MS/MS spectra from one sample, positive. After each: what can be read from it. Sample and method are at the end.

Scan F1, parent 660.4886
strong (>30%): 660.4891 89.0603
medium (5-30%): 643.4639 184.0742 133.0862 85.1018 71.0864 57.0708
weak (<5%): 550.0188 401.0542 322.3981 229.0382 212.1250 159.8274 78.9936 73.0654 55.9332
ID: Tentatively CCCCCCCCCCOCCOCCOCCOCCOCCOCCOCCOCCOCCOCCOCCO or a related isomer (C32H66O12, [M+NH4]+). Retention 545 s.
Candidates for C32H66O12 [M+NH4]+, with the chance of each: CCCCCCCCCCOCCOCCOCCOCCOCCOCCOCCOCCOCCOCCOCCO (57%); not listed (43%)
Annotated peaks: 57.0708 C4H9+; 71.0864 C5H11+; 73.0654 C4H9O+; 85.1018 C6H13+; 89.0603 C4H9O2+; 133.0862 C6H13O3+; 643.4639 C32H67O12+ (NH3 lost); 660.4891 precursor

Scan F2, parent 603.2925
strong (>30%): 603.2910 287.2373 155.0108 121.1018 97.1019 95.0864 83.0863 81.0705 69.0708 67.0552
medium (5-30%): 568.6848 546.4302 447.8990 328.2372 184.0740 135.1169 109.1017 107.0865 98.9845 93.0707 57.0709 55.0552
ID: Fragments with one fitting formula: 135.1169 C10H15+, 121.1018 C9H13+, 109.1017 C8H13+, 107.0865 C8H11+, 97.1019 C7H13+, 95.0864 C7H11+, 93.0707 C7H9+, 83.0863 C6H11+, 81.0705 C6H9+, 69.0708 C5H9+. Tentative formulas, best first: C29H48O11P+ (76% of fragment height); C34H44NaO8+ (76% of fragment height). Retention 548 s.

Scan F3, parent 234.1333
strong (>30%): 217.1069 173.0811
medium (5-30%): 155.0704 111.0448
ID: Ion formula C10H20NO5+; adduct and structure open. Retention 549 s.

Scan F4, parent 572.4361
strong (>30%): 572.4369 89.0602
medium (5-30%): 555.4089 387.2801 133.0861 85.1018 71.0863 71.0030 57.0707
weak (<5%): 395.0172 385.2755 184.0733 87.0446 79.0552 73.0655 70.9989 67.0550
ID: Likely formula C28H58O10 ([M+NH4]+, ion C28H62NO10+). Retention 550 s.
Candidates for C28H58O10 [M+NH4]+, with the chance of each: CCCCCCCCCCOCCOCCOCCOCCOCCOCCOCCOCCOCCO (48%); not listed (52%)
Annotated peaks: 57.0707 C4H9+; 67.0550 C5H7+; 71.0863 C5H11+; 85.1018 C6H13+; 87.0446 C4H7O2+; 89.0602 C4H9O2+; 133.0861 C6H13O3+; 572.4369 precursor

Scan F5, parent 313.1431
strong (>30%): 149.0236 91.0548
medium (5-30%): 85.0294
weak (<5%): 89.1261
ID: Likely Benzyl butyl phthalate, CCCCOC(=O)c1ccccc1C(=O)OCc1ccccc1 or a close isomer (C19H20O4, [M+H]+). Retention 553 s.
Candidates for C19H20O4 [M+H]+, with the chance of each: Benzyl butyl phthalate, CCCCOC(=O)c1ccccc1C(=O)OCc1ccccc1 (90%); not listed (10%)
Annotated peaks: 85.0294 C4H5O2+; 91.0548 C7H7+; 149.0236 C8H5O3+

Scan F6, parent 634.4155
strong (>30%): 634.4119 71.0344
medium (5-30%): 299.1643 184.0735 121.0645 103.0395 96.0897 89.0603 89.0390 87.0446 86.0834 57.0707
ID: Fragments with one fitting formula: 103.0395 C4H7O3+, 89.0603 C4H9O2+, 89.0390 C7H5+, 87.0446 C4H7O2+, 57.0707 C4H9+. Retention 554 s.

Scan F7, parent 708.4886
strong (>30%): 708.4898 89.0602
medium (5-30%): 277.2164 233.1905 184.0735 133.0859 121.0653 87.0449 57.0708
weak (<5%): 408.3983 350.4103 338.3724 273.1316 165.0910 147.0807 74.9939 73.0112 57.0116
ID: Fragments with one fitting formula: 121.0653 C8H9O+, 89.0602 C4H9O2+, 87.0449 C4H7O2+. Commonly read as 89.0602 (polyethylene glycol unit), though other structures fit. Retention 557 s.

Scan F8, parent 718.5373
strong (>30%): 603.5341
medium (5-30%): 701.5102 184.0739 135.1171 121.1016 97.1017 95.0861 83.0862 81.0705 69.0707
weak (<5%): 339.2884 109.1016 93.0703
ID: Ion formula C39H77NO8P+; adduct and structure open. Retention 559 s.

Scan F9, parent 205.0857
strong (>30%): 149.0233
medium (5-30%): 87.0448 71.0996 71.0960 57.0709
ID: Likely Monobutyl phthalate, CCCCOC(=O)c1ccccc1C(=O)O or a close isomer (C12H14O4, [M+H-H2O]+). Retention 559 s.
Candidates for C12H14O4 [M+H-H2O]+, with the chance of each: Monobutyl phthalate, CCCCOC(=O)c1ccccc1C(=O)O (32%); not listed (68%)
Annotated peaks: 57.0709 C4H9+; 87.0448 C4H7O2+; 149.0233 C8H5O3+ (C4H8 lost)

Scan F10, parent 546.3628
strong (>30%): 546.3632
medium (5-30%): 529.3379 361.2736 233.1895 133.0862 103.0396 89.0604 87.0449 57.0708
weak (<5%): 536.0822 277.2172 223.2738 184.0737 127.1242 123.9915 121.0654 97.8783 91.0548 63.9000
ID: Likely formula C28H48O9 ([M+NH4]+, ion C28H52NO9+). A better scan would help confirm this. Retention 559 s.
Candidates for C28H48O9 [M+NH4]+, with the chance of each: CC(C)(C)CC(C)(C)c1ccc(OCCOCCOCCOCCOCCOCCOCC(=O)O)cc1 (in silico) (13%); CCCCCCCCc1ccc(OCCOCCOCCOCCOCCOCCOCC(=O)O)cc1 (8%); not listed (79%)
Annotated peaks: 57.0708 C4H9+; 87.0449 C4H7O2+; 89.0604 C4H9O2+; 91.0548 C7H7+; 103.0396 C4H7O3+; 121.0654 C8H9O+; 133.0862 C6H13O3+; 277.2172 C18H29O2+; 529.3379 C28H49O9+ (NH3 lost); 546.3632 precursor

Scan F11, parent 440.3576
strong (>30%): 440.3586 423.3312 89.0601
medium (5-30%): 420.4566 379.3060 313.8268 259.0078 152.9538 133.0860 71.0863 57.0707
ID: Fragments with one fitting formula: 89.0601 C4H9O2+, 71.0863 C5H11+, 57.0707 C4H9+. Commonly read as 89.0601 (polyethylene glycol unit), though other structures fit. Retention 561 s.

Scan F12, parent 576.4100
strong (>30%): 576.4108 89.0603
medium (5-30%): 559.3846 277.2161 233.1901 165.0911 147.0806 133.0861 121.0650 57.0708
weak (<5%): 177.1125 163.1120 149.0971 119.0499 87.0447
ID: Tentatively Anapoe-X-114, CC(C)(C)CC(C)(C)c1ccc(OCCOCCOCCOCCOCCOCCOCCOCCO)cc1 (C30H54O9, [M+NH4]+). Retention 563 s.
Candidates for C30H54O9 [M+NH4]+, with the chance of each: Anapoe-X-114, CC(C)(C)CC(C)(C)c1ccc(OCCOCCOCCOCCOCCOCCOCCOCCO)cc1 (53%); CCCCCCCCc1ccc(OCCOCCOCCOCCOCCOCCOCCOCCO)cc1 (11%); not listed (36%)
Annotated peaks: 57.0708 C4H9+; 87.0447 C4H7O2+; 89.0603 C4H9O2+; 121.0650 C8H9O+; 133.0861 C6H13O3+; 147.0806 C10H11O+; 165.0911 C10H13O2+; 177.1125 C8H17O4+; 233.1901 C16H25O+; 559.3846 C30H55O9+ (NH3 lost); 576.4108 precursor

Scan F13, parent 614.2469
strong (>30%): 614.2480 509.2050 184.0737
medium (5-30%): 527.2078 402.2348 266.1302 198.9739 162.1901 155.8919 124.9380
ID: Tentative formulas, best first: C32H37N3NaO8+ (72% of fragment height). Retention 564 s.

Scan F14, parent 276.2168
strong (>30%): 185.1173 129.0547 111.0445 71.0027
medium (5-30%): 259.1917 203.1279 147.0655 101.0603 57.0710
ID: Ion formula C14H30NO4+; adduct and structure open. Some main peaks are unassigned, so the spectrum may be mixed. Retention 566 s.

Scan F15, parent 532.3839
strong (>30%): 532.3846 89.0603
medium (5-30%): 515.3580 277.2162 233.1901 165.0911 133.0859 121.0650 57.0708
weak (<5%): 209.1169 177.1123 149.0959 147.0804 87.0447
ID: Likely CC(C)(C)CC(C)(C)c1ccc(OCCOCCOCCOCCOCCOCCOCCO)cc1 (C28H50O8, [M+NH4]+). Likely class: Benzene and substituted derivatives. Retention 567 s.
Candidates for C28H50O8 [M+NH4]+, with the chance of each: CC(C)(C)CC(C)(C)c1ccc(OCCOCCOCCOCCOCCOCCOCCO)cc1 (77%); not listed (23%)
Annotated peaks: 57.0708 C4H9+; 87.0447 C4H7O2+; 121.0650 C8H9O+; 147.0804 C10H11O+; 165.0911 C10H13O2+; 233.1901 C16H25O+; 277.2162 C18H29O2+; 515.3580 C28H51O8+ (NH3 lost); 532.3846 precursor

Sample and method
Source: Mus musculus
Mass spectrometer: Q Exactive
Method: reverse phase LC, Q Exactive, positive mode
Genotype: wild type
Extract: chloroform lipid extract, 3x diluted
Material: whole brain
Title: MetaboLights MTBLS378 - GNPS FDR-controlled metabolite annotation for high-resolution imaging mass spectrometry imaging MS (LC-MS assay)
